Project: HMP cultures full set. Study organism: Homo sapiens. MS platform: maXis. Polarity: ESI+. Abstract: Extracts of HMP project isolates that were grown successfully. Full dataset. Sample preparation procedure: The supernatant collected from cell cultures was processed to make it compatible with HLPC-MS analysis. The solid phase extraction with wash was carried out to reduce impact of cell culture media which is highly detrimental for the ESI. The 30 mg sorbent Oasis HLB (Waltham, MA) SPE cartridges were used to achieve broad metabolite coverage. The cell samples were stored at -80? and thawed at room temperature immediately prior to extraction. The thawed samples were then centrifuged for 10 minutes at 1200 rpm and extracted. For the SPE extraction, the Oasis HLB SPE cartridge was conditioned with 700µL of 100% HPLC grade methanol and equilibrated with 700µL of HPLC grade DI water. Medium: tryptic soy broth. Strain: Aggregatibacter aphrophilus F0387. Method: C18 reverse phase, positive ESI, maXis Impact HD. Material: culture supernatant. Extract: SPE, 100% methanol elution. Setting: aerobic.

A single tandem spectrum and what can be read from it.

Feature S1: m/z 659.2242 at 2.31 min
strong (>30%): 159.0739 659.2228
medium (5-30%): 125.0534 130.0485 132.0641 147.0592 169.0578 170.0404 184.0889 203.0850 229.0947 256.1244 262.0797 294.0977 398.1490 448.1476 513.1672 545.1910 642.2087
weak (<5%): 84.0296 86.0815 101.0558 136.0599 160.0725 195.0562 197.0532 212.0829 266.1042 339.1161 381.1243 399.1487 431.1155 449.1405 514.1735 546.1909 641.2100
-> Mass differences fit H2O to 641.2100, C6H10O4 to 513.1672. By mass alone: 132.0641 C5H10NO3+.
